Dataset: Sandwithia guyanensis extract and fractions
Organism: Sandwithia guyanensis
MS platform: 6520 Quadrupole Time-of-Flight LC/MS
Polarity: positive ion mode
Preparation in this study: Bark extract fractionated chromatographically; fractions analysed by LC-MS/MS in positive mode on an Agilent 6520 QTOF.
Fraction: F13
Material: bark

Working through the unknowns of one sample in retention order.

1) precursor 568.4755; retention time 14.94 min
269.2797 17
221.1362 19
141.0921 18
137.0596 19 C8H9O2+
133.0867 45
89.0600 68
87.0429 18
85.0997 35
57.0687 17
45.0337 100 C2H5O+
C30H66NO8+; most likely C30H62O8 as [M+NH4]+. No structure assigned.
Possible structures for C30H62O8 [M+NH4]+ (probability): CCCCCCCCCCCCCCCCOCCOCCOCCOCCOCCOCCOCCO 0.38; CCCCCCCCOCCOCCOCCOCCOCCOCCOCCOCCCCCCCC 0.04; something else 0.58

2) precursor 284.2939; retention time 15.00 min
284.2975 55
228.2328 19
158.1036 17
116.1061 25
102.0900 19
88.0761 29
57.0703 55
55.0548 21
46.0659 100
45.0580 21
Neutral losses: C4H8 to 228.2328. Low-mass fragments fit 88.0761 C4H10NO+, 57.0703 C4H9+, 55.0548 C4H7+.

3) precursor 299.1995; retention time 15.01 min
228.1494 40
173.0961 41 C12H13O+
171.1165 48 C13H15+
159.1181 100
143.0811 37
129.0687 54
107.0492 91 C7H7O+
97.0650 42 C6H9O+
95.0846 63
79.0548 47 C6H7+
Ion formula probably C20H27O2+.

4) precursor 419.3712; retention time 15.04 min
133.0853 11
105.0689 10
89.0606 18
85.1017 6 C6H13+
75.0445 11 C3H7O2+
73.0655 9 C4H9O+
71.0868 41
69.0693 5 C5H9+
57.0692 16 C4H9+
45.0341 100 C2H5O+
[M+H]+ of C24H50O5; a weak lead is 2-[2-[2-(2-hexadecoxyethoxy)ethoxy]ethoxy]ethanol, CCCCCCCCCCCCCCCCOCCOCCOCCOCCO or something close to it.
Possible structures for C24H50O5 [M+H]+ (probability): 2-[2-[2-(2-hexadecoxyethoxy)ethoxy]ethoxy]ethanol, CCCCCCCCCCCCCCCCOCCOCCOCCOCCO 0.39; something else 0.61

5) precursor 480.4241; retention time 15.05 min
198.1844 7 C12H24NO+
133.0857 42
99.1179 12
92.0572 9
89.0602 100
85.1011 31 C6H13+
71.0864 29 C5H11+
59.0490 5 C3H7O+
57.0698 41 C4H9+
45.0338 95 C2H5O+
C26H58NO6+; most likely C26H54O6 as [M+NH4]+. No structure assigned.
Possible structures for C26H54O6 [M+NH4]+ (probability): 2-[2-[2-[2-(2-hexadecoxyethoxy)ethoxy]ethoxy]ethoxy]ethanol, CCCCCCCCCCCCCCCCOCCOCCOCCOCCOCCO 0.30; something else 0.70

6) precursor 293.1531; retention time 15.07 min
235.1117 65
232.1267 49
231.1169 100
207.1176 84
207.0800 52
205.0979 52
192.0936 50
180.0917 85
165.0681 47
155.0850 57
Low-mass fragments fit 155.0850 C12H11+.

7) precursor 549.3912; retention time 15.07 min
293.1538 100 C20H21O2+
265.1572 49
247.1446 24
205.0978 25
157.1009 26 C12H13+
85.1018 91 C6H13+
83.0868 39
71.0849 47 C5H11+
57.0697 52 C4H9+
55.0549 36 C4H7+
Ion formula probably C36H53O4+. A better scan would help confirm this.

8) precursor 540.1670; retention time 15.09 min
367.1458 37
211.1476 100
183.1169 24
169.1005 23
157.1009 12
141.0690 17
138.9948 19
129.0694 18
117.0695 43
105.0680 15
Low-mass fragments fit 169.1005 C13H13+, 157.1009 C12H13+, 129.0694 C10H9+, 117.0695 C9H9+.

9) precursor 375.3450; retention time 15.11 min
328.9630 6
300.9326 5
167.1151 4
109.1004 10 C8H13+
89.0595 50
71.0835 7
59.0479 12
57.0692 32 C4H9+
55.0537 12 C4H7+
45.0327 100 C2H5O+
Ion formula probably C22H47O4+. This ion alone may not settle the call.

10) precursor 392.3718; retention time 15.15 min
151.0982 5
147.1149 3
113.0600 14 C6H9O2+
89.0603 46
85.1016 11 C6H13+
71.0866 14
69.0714 6
57.0705 11 C4H9+
45.0337 100 C2H5O+
C22H50NO4+; most likely C22H46O4 as [M+NH4]+. No structure assigned.
Possible structures for C22H46O4 [M+NH4]+ (probability): 2-[2-(2-hexadecoxyethoxy)ethoxy]ethanol, CCCCCCCCCCCCCCCCOCCOCCOCCO 0.49; 1-[2-[2-(2-hexoxyethoxy)ethoxy]ethoxy]decane, CCCCCCCCCCOCCOCCOCCOCCCCCC 0.03; 1-[2-[2-(2-butoxyethoxy)ethoxy]ethoxy]dodecane, CCCCCCCCCCCCOCCOCCOCCOCCCC 0.03; something else 0.45

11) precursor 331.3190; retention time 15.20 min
219.1750 13
197.0925 9
159.1153 6
109.1033 16
89.0574 6
71.0857 21 C5H11+
69.0332 6 C4H5O+
59.0491 9 C3H7O+
57.0704 38 C4H9+
45.0333 100 C2H5O+
Ion formula probably C20H43O3+.
Possible structures for C20H42O3 [M+H]+ (probability): 2-(2-hexadecoxyethoxy)ethanol, CCCCCCCCCCCCCCCCOCCOCCO 0.30; something else 0.70

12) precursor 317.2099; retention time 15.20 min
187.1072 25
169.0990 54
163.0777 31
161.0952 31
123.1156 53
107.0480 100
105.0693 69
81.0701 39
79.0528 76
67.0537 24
C20H29O3+; most likely C20H28O3 as [M+H]+. No structure assigned.

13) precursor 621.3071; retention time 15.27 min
621.3113 100 precursor
530.4913 35
509.1837 92 C25H35O7P2+
279.1122 65 C8H25O6P2+
271.2061 72 C19H27O+
241.0629 34 C11H14O4P+
223.0500 36 C4H17O6P2+
159.0805 49 C11H11O+
149.0961 38 C10H13O+
57.0695 74 C4H9+
C33H51O7P2+; most likely C33H50O7P2 as [M+H]+. No structure assigned.
Possible structures for C33H50O7P2 [M+H]+ (probability): CC(C)(C)c1ccc(OP2OCC3(CO2)COP(=O)(Oc2ccc(C(C)(C)C)cc2C(C)(C)C)OC3)c(C(C)(C)C)c1 0.08; CC(C)(C)c1ccc(OP2OCC3(CO2)COP(Oc2cc(O)c(C(C)(C)C)cc2C(C)(C)C)OC3)c(C(C)(C)C)c1 (in silico) 0.05; CC(C)(C)c1ccc(OP2OCC3(CO2)COP(Oc2ccc(C(C)(C)C)cc2C(C)(C)CO)OC3)c(C(C)(C)C)c1 (in silico) 0.04; CC(C)(C)c1ccc(OP2OCC3(CO2)COP(Oc2c(O)cc(C(C)(C)C)cc2C(C)(C)C)OC3)c(C(C)(C)C)c1 (in silico) 0.03; something else 0.80

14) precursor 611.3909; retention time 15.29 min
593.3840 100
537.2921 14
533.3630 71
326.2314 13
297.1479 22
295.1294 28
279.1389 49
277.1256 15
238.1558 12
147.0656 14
Neutral losses: H2O to 593.3840.

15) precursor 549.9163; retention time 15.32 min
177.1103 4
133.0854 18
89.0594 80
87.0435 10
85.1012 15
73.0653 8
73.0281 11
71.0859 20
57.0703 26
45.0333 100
Low-mass fragments fit 89.0594 C4H9O2+, 87.0435 C4H7O2+, 85.1012 C6H13+, 73.0653 C4H9O+, 73.0281 C3H5O2+, 71.0859 C5H11+, 57.0703 C4H9+, 45.0333 C2H5O+.

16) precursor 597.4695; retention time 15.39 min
279.2692 33 C19H35O+
157.0869 47 C8H13O3+
143.1456 47
111.0814 74 C7H11O+
99.1172 37 C7H15+
97.0643 26 C6H9O+
83.0855 100 C6H11+
71.0858 60 C5H11+
69.0695 47 C5H9+
57.0692 26 C4H9+
Ion formula probably C35H65O7+.
Possible structures for C35H64O7 [M+H]+ (probability): Annonacin, CCCCCCCCCCCCC(O)C1CCC(C(O)CCCCC(O)CCCCCC(O)CC2=CC(C)OC2=O)O1 0.31; CCCCCCCCCCCCC(O)C(O)CCC(O)C1CCC(CCCCCCCC(O)CC2=CC(C)OC2=O)O1 0.05; something else 0.64

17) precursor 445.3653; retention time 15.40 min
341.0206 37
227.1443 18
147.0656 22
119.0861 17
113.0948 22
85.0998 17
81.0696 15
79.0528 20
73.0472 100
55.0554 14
Ion formula C29H49O3+; adduct and structure open. A better scan would help confirm this.

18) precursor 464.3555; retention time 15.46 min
171.1379 100 C10H19O2+
99.1171 11 C7H15+
73.0466 3
57.0702 28 C4H9+
[M+NH4]+ of C24H46O7; probably Tetraethylene glycol di(2-ethylhexanoate), CCCCC(CC)C(=O)OCCOCCOCCOCCOC(=O)C(CC)CCCC or a near isomer.
Possible structures for C24H46O7 [M+NH4]+ (probability): Tetraethylene glycol di(2-ethylhexanoate), CCCCC(CC)C(=O)OCCOCCOCCOCCOC(=O)C(CC)CCCC 0.37; something else 0.63

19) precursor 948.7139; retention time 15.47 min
948.7159 100 precursor
931.6884 14
385.3712 16 C27H47N+•
177.1104 23
133.0855 65 C6H13O3+
89.0592 68 C4H9O2+
85.1012 10 C6H13+
71.0852 18 C5H11+
57.0693 23 C4H9+
45.0329 40 C2H5O+
Ion formula probably C48H102NO16+. A better scan would help confirm this.

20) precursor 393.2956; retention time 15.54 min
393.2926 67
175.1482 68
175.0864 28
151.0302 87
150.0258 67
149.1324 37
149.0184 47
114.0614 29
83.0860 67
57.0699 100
Low-mass fragments fit 149.1324 C11H17+, 83.0860 C6H11+, 57.0699 C4H9+.

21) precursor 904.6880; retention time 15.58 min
904.6942 65 precursor
221.1409 26 C13H19NO2+•
177.1116 39 C8H17O4+
139.1483 20 C10H19+
133.0861 36 C6H13O3+
89.0600 100 C4H9O2+
85.0997 22
83.0864 44 C6H11+
73.0634 21
45.0338 54 C2H5O+
Ion formula probably C46H98NO15+.

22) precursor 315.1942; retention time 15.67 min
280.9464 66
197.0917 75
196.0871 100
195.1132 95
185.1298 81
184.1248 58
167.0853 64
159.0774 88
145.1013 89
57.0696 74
C20H27O3+; most likely C20H26O3 as [M+H]+. No structure assigned. Much of the strong signal is not assigned to this ion.

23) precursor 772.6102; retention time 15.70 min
177.1115 24 C8H17O4+
133.0859 59 C6H13O3+
111.1168 11 C8H15+
97.1010 10 C7H13+
89.0597 100 C4H9O2+
87.0440 11 C4H7O2+
85.1008 11 C6H13+
71.0854 12 C5H11+
57.0696 21 C4H9+
45.0338 40 C2H5O+
[M+NH4]+ of C40H82O12; a weak lead is CCCCCCCCCCCCCCCCCCOCCOCCOCCOCCOCCOCCOCCOCCOCCOCCOCCO or something close to it.
Possible structures for C40H82O12 [M+NH4]+ (probability): CCCCCCCCCCCCCCCCCCOCCOCCOCCOCCOCCOCCOCCOCCOCCOCCOCCO 0.56; something else 0.44

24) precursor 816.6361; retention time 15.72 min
816.6408 34 precursor
799.6136 16 C42H87O13+ (NH3 lost)
177.1122 18 C8H17O4+
133.0858 100 C6H13O3+
117.0902 15 C6H13O2+
97.1010 16 C7H13+
89.0597 66 C4H9O2+
85.1008 17 C6H13+
71.0853 21 C5H11+
45.0335 49 C2H5O+
[M+NH4]+ of C42H86O13; a weak lead is CCCCCCCCCCCCCCCCCCOCCOCCOCCOCCOCCOCCOCCOCCOCCOCCOCCOCCO or something close to it. Likely class: Organooxygen compounds.
Possible structures for C42H86O13 [M+NH4]+ (probability): CCCCCCCCCCCCCCCCCCOCCOCCOCCOCCOCCOCCOCCOCCOCCOCCOCCOCCO 0.38; something else 0.62

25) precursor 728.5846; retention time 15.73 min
177.1126 40
135.1021 10 C6H15O3+
133.0859 63
111.1163 13 C8H15+
89.0597 100
87.0444 10 C4H7O2+
85.1018 35 C6H13+
73.0641 15 C4H9O+
71.0860 16 C5H11+
45.0336 71 C2H5O+
[M+NH4]+ of C38H78O11; a weak lead is CCCCCCCCCCCCCCCCCCOCCOCCOCCOCCOCCOCCOCCOCCOCCOCCO or something close to it.
Possible structures for C38H78O11 [M+NH4]+ (probability): CCCCCCCCCCCCCCCCCCOCCOCCOCCOCCOCCOCCOCCOCCOCCOCCO 0.43; something else 0.57

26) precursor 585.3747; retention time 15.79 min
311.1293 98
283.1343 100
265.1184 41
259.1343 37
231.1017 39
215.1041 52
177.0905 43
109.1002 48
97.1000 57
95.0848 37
Not annotated.

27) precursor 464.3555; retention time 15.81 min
387.9712 7
179.1430 7 C12H19O+
172.1396 11
171.1382 100 C10H19O2+
143.1072 3
101.0604 5 C5H9O2+
71.0853 6 C5H11+
57.0699 72 C4H9+
57.0325 9 C3H5O+
55.0522 3
[M+NH4]+ of C24H46O7; probably Tetraethylene glycol di(2-ethylhexanoate), CCCCC(CC)C(=O)OCCOCCOCCOCCOC(=O)C(CC)CCCC or a near isomer.
Possible structures for C24H46O7 [M+NH4]+ (probability): Tetraethylene glycol di(2-ethylhexanoate), CCCCC(CC)C(=O)OCCOCCOCCOCCOC(=O)C(CC)CCCC 0.36; something else 0.64

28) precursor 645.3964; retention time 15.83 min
329.1374 76 C19H21O5+
311.1249 85
301.1425 97 C18H21O4+
293.1170 32 C19H17O3+
283.1333 100 C18H19O3+
269.1183 35 C17H17O3+
259.1288 28
255.1393 66
255.0995 39
69.0344 34 C4H5O+
Ion formula probably C37H57O9+.

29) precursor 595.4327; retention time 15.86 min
293.1534 100 C20H21O2+
275.1401 20
265.1581 35 C19H21O+
251.1415 21
223.1487 22 C17H19+
209.1321 19 C16H17+
173.0944 28
105.0697 19 C8H9+
71.0827 18
57.0684 28
Ion formula probably C38H59O5+.

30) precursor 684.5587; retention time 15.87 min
177.1112 20
133.0860 54
117.0914 6 C6H13O2+
111.1165 8 C8H15+
89.0592 100
87.0438 11 C4H7O2+
85.1009 21 C6H13+
71.0861 19 C5H11+
57.0700 45 C4H9+
45.0334 63 C2H5O+
[M+NH4]+ of C36H74O10; a weak lead is CCCCCCCCCCCCCCCCCCOCCOCCOCCOCCOCCOCCOCCOCCOCCO or something close to it. Likely class: Organooxygen compounds.
Possible structures for C36H74O10 [M+NH4]+ (probability): CCCCCCCCCCCCCCCCCCOCCOCCOCCOCCOCCOCCOCCOCCOCCO 0.54; something else 0.46
